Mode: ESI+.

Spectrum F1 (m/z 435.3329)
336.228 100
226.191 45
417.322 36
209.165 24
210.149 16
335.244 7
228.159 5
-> Neutral losses: H2O to 417.322. Ranked ion formulas (unconfirmed): C24H43N4O3+ (score 0.89, explains 98%). Top candidate: [M+H]+ of C24H42N4O3. Under C24H43N4O3+: assigned ions: 417.322 C24H41N4O2+, 336.228 C18H30N3O3+, 335.244 C18H31N4O2+, 228.159 C12H22NO3+, 226.191 C12H24N3O+, 210.149 C12H20NO2+, 209.165 C12H21N2O+. Observed at 27 s.

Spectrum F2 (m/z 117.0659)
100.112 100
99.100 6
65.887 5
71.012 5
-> Best ion formula, uncertain: C4H9N2O2+. Much of the strong signal is not assigned to this ion. Observed at 50 s.

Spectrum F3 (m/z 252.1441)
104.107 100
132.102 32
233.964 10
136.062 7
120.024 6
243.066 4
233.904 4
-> Fragments with one fitting formula: 104.107 C5H14NO+. Ranked ion formulas (unconfirmed): C10H22NO6+ (score 0.13, explains 33%). Observed at 59 s.

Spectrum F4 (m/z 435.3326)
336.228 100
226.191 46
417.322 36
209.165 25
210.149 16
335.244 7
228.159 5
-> Neutral losses: H2O to 417.322. Ranked ion formulas (unconfirmed): C24H43N4O3+ (score 0.89, explains 100%). Top candidate: [M+H]+ of C24H42N4O3. Under C24H43N4O3+: main product ions: 417.322 C24H41N4O2+, 336.228 C18H30N3O3+, 335.244 C18H31N4O2+, 228.159 C12H22NO3+, 226.191 C12H24N3O+, 210.149 C12H20NO2+, 209.165 C12H21N2O+. Observed at 88 s.

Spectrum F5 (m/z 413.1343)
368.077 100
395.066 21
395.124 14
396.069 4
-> Neutral losses: H2O to 395.124, C2H7N to 368.077. Ranked ion formulas (unconfirmed): C21H21N2O7+ (score 0.56, explains 70%). Top candidate: [M+H]+ of C21H20N2O7. Under C21H21N2O7+: assigned ions: 395.124 C21H19N2O6+, 368.077 C19H14NO7+. Observed at 105 s.

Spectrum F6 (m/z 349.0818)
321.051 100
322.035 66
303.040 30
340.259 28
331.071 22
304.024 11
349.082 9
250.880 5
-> Neutral losses: H2O to 331.071, C2H4 to 321.051, C2H7N to 304.024, C2H6O to 303.040. Observed at 131 s.

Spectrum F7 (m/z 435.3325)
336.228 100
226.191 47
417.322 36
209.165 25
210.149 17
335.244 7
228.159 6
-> Neutral losses: H2O to 417.322. Ranked ion formulas (unconfirmed): C24H43N4O3+ (score 0.89, explains 97%). Top candidate: [M+H]+ of C24H42N4O3. Under C24H43N4O3+: fragment formulas: 417.322 C24H41N4O2+, 336.228 C18H30N3O3+, 335.244 C18H31N4O2+, 228.159 C12H22NO3+, 226.191 C12H24N3O+, 210.149 C12H20NO2+, 209.165 C12H21N2O+. Observed at 154 s.

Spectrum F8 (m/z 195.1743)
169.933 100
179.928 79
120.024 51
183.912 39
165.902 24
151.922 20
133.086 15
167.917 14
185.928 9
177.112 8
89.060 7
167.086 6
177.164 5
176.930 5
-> Best ion formula, uncertain: C13H23O+. Much of the strong signal is not assigned to this ion. Observed at 176 s.

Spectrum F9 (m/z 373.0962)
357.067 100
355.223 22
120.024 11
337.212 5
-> Ranked ion formulas (unconfirmed): C17H17N4O4S+ (score 0.38, explains 69%). Observed at 184 s.

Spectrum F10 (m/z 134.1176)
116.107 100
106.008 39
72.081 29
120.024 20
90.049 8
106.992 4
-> Best ion formula, uncertain: C6H16NO2+. The call may need more than this one scan. Observed at 212 s.
Assigned peaks: 72.081 C4H10N+ (loss of C2H6O2); 116.107 C6H14NO+ (loss of H2O)

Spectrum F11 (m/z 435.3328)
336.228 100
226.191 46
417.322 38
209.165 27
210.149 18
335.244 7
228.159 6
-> Neutral losses: H2O to 417.322. Ranked ion formulas (unconfirmed): C24H43N4O3+ (score 0.89, explains 100%). Top candidate: [M+H]+ of C24H42N4O3. Under C24H43N4O3+: peaks explained: 417.322 C24H41N4O2+, 336.228 C18H30N3O3+, 335.244 C18H31N4O2+, 228.159 C12H22NO3+, 226.191 C12H24N3O+, 210.149 C12H20NO2+, 209.165 C12H21N2O+. Observed at 216 s.

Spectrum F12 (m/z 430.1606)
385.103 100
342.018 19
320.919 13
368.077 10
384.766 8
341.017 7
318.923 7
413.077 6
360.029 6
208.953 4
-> Neutral losses: C2H7N to 385.103. Ranked ion formulas (unconfirmed): C21H24N3O7+ (score 0.32, explains 31%). Observed at 283 s.

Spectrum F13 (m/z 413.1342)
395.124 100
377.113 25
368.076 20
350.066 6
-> Neutral losses: H2O to 395.124, 2 H2O to 377.113, C2H7N to 368.076. Ranked ion formulas (unconfirmed): C21H21N2O7+ (score 0.62, explains 90%). Top candidate: [M+H]+ of C21H20N2O7. Under C21H21N2O7+: peaks explained: 395.124 C21H19N2O6+, 377.113 C21H17N2O5+, 368.076 C19H14NO7+, 350.066 C19H12NO6+. Observed at 298 s.

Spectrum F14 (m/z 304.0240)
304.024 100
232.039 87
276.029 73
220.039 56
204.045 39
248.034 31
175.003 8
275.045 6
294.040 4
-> Likely metal adduct ion. Observed at 313 s.

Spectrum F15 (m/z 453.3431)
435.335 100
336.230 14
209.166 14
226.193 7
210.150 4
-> [M+H]+ of C24H44N4O4; best candidate, uncertain: O=C1CCCCC(=O)NCCCCCCNC(=O)CCCCC(=O)NCCCCCCN1. Observed at 315 s.
Structure candidates for C24H44N4O4 [M+H]+, most likely first: O=C1CCCCC(=O)NCCCCCCNC(=O)CCCCC(=O)NCCCCCCN1 0.64; O=C1CCCCCNC(=O)CCCCCNC(=O)CCCCCNC(=O)CCCCCN1 0.08; something else 0.28
Assigned peaks: 209.166 C12H21N2O+; 210.150 C12H20NO2+; 435.335 C24H43N4O3+ (loss of H2O)

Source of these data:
Source given for the study: environmental samples
Mass spectrometer: LTQ Orbitrap Velos Pro
This injection: health: hydraulic fracturing unimpacted; setting: East Elk stream; microcosm type: biotic; treatment: DBNPA biocide; time: day 7; material: stream water
Data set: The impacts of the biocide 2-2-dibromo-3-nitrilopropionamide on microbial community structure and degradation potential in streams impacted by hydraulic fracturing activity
